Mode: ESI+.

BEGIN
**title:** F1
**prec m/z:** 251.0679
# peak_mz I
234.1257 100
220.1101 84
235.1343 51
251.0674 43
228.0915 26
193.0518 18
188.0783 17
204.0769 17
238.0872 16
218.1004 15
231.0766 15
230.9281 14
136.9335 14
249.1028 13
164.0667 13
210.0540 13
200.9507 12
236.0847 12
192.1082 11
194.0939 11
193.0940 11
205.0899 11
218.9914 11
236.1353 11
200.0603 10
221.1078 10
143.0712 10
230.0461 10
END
Composition C14H12NaO3+; not identified further. This ion alone may not settle the call. Retention 8.9 min.

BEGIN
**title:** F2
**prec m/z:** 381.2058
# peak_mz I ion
381.2066 100 C24H29O4+ (precursor)
259.0972 30 C15H15O4+
135.1167 22 C10H15+
339.1605 17 C21H23O4+ (loss of C3H6)
203.0340 12 C11H7O4+
247.0974 10 C14H15O4+
273.1120 9 C16H17O4+
313.1443 7 C19H21O4+ (loss of C5H8)
107.0856 7 C8H11+
217.0491 6 C12H9O4+
287.1284 5 C17H19O4+ (loss of C7H10)
325.1441 4 C20H21O4+ (loss of C4H8)
340.1615 4
204.0345 3
283.0995 3
260.1008 3
257.0837 2
231.0649 2 C13H11O4+
175.0390 2 C10H7O3+
338.1518 2
93.0709 2 C7H9+
297.1116 2 C18H17O4+ (loss of C6H12)
323.1294 2 C20H19O4+ (loss of C4H10)
311.1301 2
274.1229 2
365.1749 2 C23H25O4+ (loss of CH4)
288.1275 2
299.1285 2 C18H19O4+ (loss of C6H10)
END
Ion C24H29O4+, likely [M+H]+ of C24H28O4; structure open. Retention 8.6 min.
Ranked candidates for C24H28O4 [M+H]+: Kinocoumarin, C=CC(C)(C)C1=Cc2c(c(C(C)(C)C=C)c3oc(=O)ccc3c2O)OC1(C)C (0.08) | Clausarin, C=CC(C)(C)c1cc2c(O)c3c(c(C(C)(C)C=C)c2oc1=O)OC(C)(C)C=C3 (0.06) | something else (0.86)

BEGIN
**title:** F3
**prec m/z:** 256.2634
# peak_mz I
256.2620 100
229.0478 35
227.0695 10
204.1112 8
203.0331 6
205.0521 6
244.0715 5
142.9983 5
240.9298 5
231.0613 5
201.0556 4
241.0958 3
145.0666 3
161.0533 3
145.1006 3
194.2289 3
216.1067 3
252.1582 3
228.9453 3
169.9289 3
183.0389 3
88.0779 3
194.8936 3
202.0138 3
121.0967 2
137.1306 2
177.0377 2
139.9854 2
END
Best ion formula, uncertain: C16H34NO+. Retention 9.1 min.

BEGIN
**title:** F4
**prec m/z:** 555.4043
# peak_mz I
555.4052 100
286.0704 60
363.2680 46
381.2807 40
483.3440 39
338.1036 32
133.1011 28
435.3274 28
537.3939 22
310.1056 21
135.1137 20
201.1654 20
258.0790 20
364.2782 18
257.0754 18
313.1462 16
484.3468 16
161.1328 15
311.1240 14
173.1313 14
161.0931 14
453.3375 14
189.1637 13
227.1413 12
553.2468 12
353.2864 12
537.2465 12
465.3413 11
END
Composition C35H55O5+; not identified further. Retention 8.7 min.

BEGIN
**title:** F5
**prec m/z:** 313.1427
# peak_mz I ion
313.1433 100 C19H21O4+ (precursor)
257.0826 75 C15H13O4+ (loss of C4H8)
133.1056 17
215.0349 14 C12H7O4+ (loss of C7H14)
159.0388 12
149.0584 11 C9H9O2+
255.1600 10
198.0508 10
270.9330 9
243.0969 8
237.1432 8
289.7736 8
135.0826 7
271.0929 7
302.6811 7
119.0831 6
250.0687 6
117.0697 6 C9H9+
289.9338 6
177.0452 6
290.0694 6
291.1181 6
306.1827 6
306.9436 6
258.0703 6
270.1169 6
298.1113 6
129.0692 5 C10H9+
END
Ion C19H21O4+, likely [M+H]+ of C19H20O4; structure open. Retention 8.7 min.

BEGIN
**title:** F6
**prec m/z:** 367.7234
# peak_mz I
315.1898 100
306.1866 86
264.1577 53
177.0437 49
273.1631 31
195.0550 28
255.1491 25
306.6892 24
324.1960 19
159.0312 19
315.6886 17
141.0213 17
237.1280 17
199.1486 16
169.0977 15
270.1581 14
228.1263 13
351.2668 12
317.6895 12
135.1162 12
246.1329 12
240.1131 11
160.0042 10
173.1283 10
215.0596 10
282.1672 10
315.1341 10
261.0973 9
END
Not annotated. Retention 8.7 min.

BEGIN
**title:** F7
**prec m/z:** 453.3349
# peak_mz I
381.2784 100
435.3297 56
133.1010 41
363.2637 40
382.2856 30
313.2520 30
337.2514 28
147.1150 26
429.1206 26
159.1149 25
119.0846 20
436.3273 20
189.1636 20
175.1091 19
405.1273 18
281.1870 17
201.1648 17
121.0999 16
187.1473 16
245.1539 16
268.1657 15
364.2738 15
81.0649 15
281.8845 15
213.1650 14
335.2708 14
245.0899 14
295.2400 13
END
Best ion formula, uncertain: C30H45O3+. Retention 8.8 min.

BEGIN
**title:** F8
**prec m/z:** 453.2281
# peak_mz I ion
453.2287 100 C27H33O6+ (precursor)
393.2057 61 C25H29O4+ (loss of C2H4O2)
187.1488 56 C14H19+
185.1314 32 C14H17+
375.1976 30 C25H27O3+ (loss of C2H6O3)
145.1020 28 C11H13+
95.0123 24 C5H3O2+
223.1445 18
119.0835 16
219.0610 16
347.2005 15 C24H27O2+
349.2192 14
394.2063 14
157.1021 12 C12H13+
357.1845 12 C25H25O2+ (loss of C2H8O4)
194.1095 11
219.0807 11 C16H11O+
333.1520 11
173.1322 11 C13H17+
323.1255 11 C20H19O4+
205.0509 10 C11H9O4+
247.1508 10
181.1023 10 C14H13+
185.0612 10
351.1532 10
293.1169 9 C19H17O3+
189.0668 9
153.0723 9
END
Best ion formula, uncertain: C27H33O6+. Retention 8.9 min.

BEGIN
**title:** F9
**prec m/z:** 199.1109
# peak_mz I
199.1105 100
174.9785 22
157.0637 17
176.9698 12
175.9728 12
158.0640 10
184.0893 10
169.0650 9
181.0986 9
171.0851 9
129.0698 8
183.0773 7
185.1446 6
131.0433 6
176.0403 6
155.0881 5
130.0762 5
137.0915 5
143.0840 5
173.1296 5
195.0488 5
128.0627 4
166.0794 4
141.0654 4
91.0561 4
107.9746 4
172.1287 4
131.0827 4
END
Best ion formula, uncertain: C14H15O+. Retention 8.7 min.

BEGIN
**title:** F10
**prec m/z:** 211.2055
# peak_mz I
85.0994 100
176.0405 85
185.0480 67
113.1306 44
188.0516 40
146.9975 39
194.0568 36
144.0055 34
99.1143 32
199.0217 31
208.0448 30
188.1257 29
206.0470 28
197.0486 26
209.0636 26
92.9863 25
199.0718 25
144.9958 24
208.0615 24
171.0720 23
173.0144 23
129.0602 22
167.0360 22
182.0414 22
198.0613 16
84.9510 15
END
Best ion formula, uncertain: C14H27O+. Much of the strong signal is not assigned to this ion. Retention 9.0 min.

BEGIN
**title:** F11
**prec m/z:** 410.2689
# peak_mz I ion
410.2685 100 C26H36NO3+ (precursor)
121.0283 90 C7H5O2+
180.0656 32 C9H10NO3+
164.0708 8 C9H10NO2+
342.2068 6 C21H28NO3+ (loss of C5H8)
122.0320 4
181.0688 3
248.1280 3
162.0566 3
107.0493 2
END
Best ion formula, uncertain: C26H36NO3+. Retention 8.8 min.

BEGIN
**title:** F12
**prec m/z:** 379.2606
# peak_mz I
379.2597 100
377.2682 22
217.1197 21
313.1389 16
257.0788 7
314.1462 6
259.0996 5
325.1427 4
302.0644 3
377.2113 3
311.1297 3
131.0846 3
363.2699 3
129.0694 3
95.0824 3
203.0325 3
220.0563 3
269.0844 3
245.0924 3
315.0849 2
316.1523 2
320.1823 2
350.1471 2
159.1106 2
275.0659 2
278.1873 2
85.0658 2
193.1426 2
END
Composition C24H36NaO2+; not identified further. This ion alone may not settle the call. Retention 8.7 min.

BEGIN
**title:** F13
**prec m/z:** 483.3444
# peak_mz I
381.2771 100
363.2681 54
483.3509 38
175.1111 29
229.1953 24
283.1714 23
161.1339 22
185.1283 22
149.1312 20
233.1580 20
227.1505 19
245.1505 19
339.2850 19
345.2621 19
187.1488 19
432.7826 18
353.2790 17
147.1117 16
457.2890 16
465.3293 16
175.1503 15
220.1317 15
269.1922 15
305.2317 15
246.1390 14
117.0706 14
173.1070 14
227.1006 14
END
Composition C31H47O4+; not identified further. This scan alone may not settle the call. Retention 8.8 min.

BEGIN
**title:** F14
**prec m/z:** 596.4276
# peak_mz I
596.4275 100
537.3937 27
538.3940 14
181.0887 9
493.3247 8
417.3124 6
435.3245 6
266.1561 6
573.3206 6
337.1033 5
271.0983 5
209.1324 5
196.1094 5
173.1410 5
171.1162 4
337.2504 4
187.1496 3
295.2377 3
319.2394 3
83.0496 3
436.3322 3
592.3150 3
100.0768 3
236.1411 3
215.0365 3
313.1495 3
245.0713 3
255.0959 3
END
By mass alone: 100.0768 C5H10NO+. Retention 8.7 min.

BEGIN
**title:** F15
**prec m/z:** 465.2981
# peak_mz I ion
339.2897 100 C21H39O3+
340.2938 21
183.0425 20
403.1859 13
341.2943 12
337.2731 8 C21H37O3+
447.2894 8 C23H44O6P+ (loss of H2O)
155.0105 7 C3H8O5P+
111.0807 6 C7H11O+
127.0155 6 C2H8O4P+
336.2126 6
163.1462 5
229.0872 5
313.1511 5
422.0177 5
238.1485 5
431.1863 5
273.8906 4
321.0830 4
389.1821 4
408.1946 4
95.0760 4
210.1277 4
248.0360 4
374.8495 4
404.1901 4
410.3940 4
329.8521 4
END
Ion C23H46O7P+, likely [M+H]+ of C23H45O7P; structure open. Retention 8.9 min.
Ranked candidates for C23H45O7P [M+H]+: CCCCCCCCC=CCCCCCCCC(=O)OCC(O)COP(=O)(O)OCC (0.38) | CCCCCCCCC=CCCCCCCCC(=O)OCC(O)COP(=O)(OC)OC (0.18) | something else (0.44)

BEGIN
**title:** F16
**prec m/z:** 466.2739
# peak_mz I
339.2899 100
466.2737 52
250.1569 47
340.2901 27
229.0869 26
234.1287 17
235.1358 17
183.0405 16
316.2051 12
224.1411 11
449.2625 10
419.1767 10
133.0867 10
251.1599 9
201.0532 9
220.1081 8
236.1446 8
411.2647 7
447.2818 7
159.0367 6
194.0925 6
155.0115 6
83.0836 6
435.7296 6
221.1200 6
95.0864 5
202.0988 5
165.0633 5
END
Candidate ion formulas, none certain: C24H40N3O4S+ 0.13. By mass alone: 95.0864 C7H11+. Retention 8.8 min.

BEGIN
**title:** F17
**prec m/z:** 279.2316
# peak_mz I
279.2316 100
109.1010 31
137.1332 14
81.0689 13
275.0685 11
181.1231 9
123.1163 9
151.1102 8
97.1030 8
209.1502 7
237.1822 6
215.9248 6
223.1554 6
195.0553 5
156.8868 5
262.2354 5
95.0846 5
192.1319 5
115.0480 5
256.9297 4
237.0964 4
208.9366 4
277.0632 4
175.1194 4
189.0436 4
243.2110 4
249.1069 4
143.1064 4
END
Composition C18H31O2+; not identified further. Retention 8.9 min.

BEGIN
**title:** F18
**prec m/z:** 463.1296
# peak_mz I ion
223.0632 100
299.0634 81
225.0409 63
297.0825 56
300.1346 35
224.0641 28
300.0617 25
298.0829 23
355.0724 22
285.0099 16
226.0444 15
371.0954 15
301.0592 14
339.2798 12
167.0571 12
183.0391 12
229.0865 10
189.0861 10 C8H14FN2S+
287.0790 9
429.0975 8
374.0830 7
450.1495 7
227.0234 7
149.0463 7
127.0132 6
280.0836 6
291.1696 6
461.1930 6
END
Best ion formula, uncertain: C23H22F3N2O3S+. Retention 9.1 min.

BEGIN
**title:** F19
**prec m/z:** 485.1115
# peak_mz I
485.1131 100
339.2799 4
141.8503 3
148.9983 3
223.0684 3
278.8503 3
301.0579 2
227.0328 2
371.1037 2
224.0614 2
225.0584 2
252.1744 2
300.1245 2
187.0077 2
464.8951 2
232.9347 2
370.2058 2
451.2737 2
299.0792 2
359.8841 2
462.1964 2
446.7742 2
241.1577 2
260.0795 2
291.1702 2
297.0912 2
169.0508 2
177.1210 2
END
Best ion formula, uncertain: C23H21F3N2NaO3S+. This ion alone may not settle the call. Retention 9.1 min.

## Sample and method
Species: Citrus sinensis
Mass spectrometer: maXis 4G
Preparation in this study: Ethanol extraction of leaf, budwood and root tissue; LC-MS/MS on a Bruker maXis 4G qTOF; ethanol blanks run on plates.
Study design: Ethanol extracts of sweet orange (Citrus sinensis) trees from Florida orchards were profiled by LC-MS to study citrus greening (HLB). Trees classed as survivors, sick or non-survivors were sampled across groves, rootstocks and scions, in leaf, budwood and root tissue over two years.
Disease rating: 5
Strain: Hamlin scion
Setting: orchard grove
Material: Roots
Extract: ethanol
Health: Sick
Genotype: rootstock Swingle
Study: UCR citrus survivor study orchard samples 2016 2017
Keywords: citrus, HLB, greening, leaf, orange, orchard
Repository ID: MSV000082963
